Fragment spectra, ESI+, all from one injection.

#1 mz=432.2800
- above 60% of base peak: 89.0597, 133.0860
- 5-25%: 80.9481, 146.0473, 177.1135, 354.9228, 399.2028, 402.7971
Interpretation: Likely Nonaethylene glycol, OCCOCCOCCOCCOCCOCCOCCOCCOCCO (C18H38O10, [M+NH4]+). Class: Organooxygen compounds. (p = 0.85). Retention 7.5 min.
Ranked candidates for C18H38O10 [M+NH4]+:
Nonaethylene glycol, OCCOCCOCCOCCOCCOCCOCCOCCOCCO 85%
something else 15%
Peak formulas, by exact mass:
133.0860 = C6H13O3+
89.0597 = C4H9O2+

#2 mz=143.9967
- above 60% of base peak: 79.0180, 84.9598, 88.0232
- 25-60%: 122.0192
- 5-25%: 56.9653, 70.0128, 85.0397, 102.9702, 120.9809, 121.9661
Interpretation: By mass alone: 79.0180 C5H3O+. Retention 7.5 min.

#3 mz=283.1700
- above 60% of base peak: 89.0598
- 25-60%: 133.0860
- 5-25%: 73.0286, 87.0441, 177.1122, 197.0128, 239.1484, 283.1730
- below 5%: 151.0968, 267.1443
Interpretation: By mass alone: 133.0860 C6H13O3+, 89.0598 C4H9O2+, 87.0441 C4H7O2+, 73.0286 C3H5O2+. Possible markers: 133.0860 (polyethylene glycol unit), 89.0598 (polyethylene glycol unit). Retention 7.5 min.

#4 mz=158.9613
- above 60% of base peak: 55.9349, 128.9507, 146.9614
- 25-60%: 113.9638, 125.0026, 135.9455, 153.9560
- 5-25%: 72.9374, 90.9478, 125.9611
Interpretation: Reads as inorganic or metal-containing ion. (p = 0.80). Retention 7.5 min.

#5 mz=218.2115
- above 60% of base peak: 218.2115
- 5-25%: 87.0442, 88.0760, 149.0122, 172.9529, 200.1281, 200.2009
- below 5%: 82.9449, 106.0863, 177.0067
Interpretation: The ion is C12H28NO2+. This scan alone may not settle the call. Retention 7.5 min.

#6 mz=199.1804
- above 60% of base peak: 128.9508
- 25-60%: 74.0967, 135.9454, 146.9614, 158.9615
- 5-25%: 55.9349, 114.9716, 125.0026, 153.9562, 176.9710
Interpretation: Tentative composition C11H23N2O+. This spectrum alone may not be enough to confirm it. Some main peaks are unassigned, so the spectrum may be mixed. Retention 7.5 min.

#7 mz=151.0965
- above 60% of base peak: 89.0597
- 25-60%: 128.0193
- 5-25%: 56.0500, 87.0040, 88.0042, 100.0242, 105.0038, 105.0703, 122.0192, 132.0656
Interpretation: Tentatively Triethylene glycol, OCCOCCOCCO or a related isomer (C6H14O4, [M+H]+). Some main peaks are unassigned, so the spectrum may be mixed. Retention 7.5 min.

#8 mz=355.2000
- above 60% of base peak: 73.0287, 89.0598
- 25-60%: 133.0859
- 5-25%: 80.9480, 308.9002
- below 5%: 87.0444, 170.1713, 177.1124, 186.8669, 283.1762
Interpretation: By mass alone: 133.0859 C6H13O3+, 89.0598 C4H9O2+, 73.0287 C3H5O2+. Possible markers: 133.0859 (polyethylene glycol unit), 89.0598 (polyethylene glycol unit). Candidate ion formulas, none certain: C17H33NaO4P+ (69% of fragment height). Retention 7.6 min.

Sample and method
MS platform: Q Exactive
Run type: blank
Method: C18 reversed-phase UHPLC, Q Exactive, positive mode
Title: EMP 500 Metabolomics
Repository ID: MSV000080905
